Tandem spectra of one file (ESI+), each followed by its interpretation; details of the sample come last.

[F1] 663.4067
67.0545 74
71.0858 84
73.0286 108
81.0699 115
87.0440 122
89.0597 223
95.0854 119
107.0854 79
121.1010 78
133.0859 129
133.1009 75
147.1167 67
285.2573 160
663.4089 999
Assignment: Candidate ion formulas, none certain: C30H64O13P+, score 0.43; C32H59N2O12+, score 0.09. By mass alone: 147.1167 C11H15+, 121.1010 C9H13+, 107.0854 C8H11+, 95.0854 C7H11+, 89.0597 C4H9O2+, 87.0440 C4H7O2+, 81.0699 C6H9+, 73.0286 C3H5O2+, 71.0858 C5H11+, 67.0545 C5H7+. RT 435 s.

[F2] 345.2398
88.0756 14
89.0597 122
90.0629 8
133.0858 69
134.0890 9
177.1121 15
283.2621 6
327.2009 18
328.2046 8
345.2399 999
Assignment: Best ion formula, uncertain: C20H34NaO3+. Another ion of the same compound would help confirm this. RT 456 s.

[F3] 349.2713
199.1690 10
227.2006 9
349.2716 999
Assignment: Ion C20H38NaO3+, likely [M+Na]+ of C20H38O3; structure open. Another ion of the same compound would help confirm this. RT 492 s.
Peak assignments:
  199.1690 = C12H23O2+
  227.2006 = C14H27O2+
  349.2716 = C20H38NaO3+ precursor

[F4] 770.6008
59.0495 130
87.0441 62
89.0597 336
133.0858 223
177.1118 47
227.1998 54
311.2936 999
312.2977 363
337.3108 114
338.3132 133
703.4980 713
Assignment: Tentatively CCCCCCCCCCCCCCCCCC(=O)OCCOCCOCCOCCOCCOCCOCCOCCOCCOCCOCC or a related isomer (C40H80O12, [M+NH4]+). RT 512 s.
Ranked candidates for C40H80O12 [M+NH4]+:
  CCCCCCCCCCCCCCCCCC(=O)OCCOCCOCCOCCOCCOCCOCCOCCOCCOCCOCC 0.58
  none of these 0.42
Peak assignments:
  59.0495 = C3H7O+
  87.0441 = C4H7O2+
  89.0597 = C4H9O2+
  177.1118 = C8H17O4+
  227.1998 = C14H27O2+
  311.2936 = C20H39O2+
  337.3108 = C22H41O2+

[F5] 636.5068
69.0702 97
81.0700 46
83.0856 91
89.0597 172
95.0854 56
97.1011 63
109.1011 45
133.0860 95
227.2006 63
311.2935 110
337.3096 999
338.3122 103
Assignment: Candidate ion formulas, none certain: C34H70NO9+, score 0.22. By mass alone: 97.1011 C7H13+, 95.0854 C7H11+, 89.0597 C4H9O2+, 83.0856 C6H11+, 69.0702 C5H9+. RT 519 s.

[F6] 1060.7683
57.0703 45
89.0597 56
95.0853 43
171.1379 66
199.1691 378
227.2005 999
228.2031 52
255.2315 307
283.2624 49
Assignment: Ion C54H110NO18+, likely [M+NH4]+ of C54H106O18; structure open. RT 546 s.
Ranked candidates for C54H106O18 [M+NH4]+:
  CCCCCCCCCCCC(=O)OCCOCCOCCOCCOCCOCCOCCOCCOCCOCCOCCOCCOCCOCCOCCOC(=O)CCCCCCCCCCC (in silico) 0.12
  CCCCCCCCCCCCCC(=O)OCCOCCOCCOCCOCCOCCOCCOCCOCCOCCOCCOCCOCCOCCOCCOC(=O)CCCCCCCCC (in silico) 0.05
  none of these 0.83
Peak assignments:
  57.0703 = C4H9+
  89.0597 = C4H9O2+
  95.0853 = C7H11+
  171.1379 = C10H19O2+
  199.1691 = C12H23O2+
  227.2005 = C14H27O2+
  255.2315 = C16H31O2+
  283.2624 = C18H35O2+

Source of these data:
Organism or sample type: Homo sapiens
Mass spectrometer: Q Exactive
Study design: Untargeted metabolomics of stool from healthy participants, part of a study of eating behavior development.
Method: C18 RP-UHPLC, Q Exactive, positive mode
Clinical group: healthy
Material: stool
Extract: ethanol-water (9:1)
Data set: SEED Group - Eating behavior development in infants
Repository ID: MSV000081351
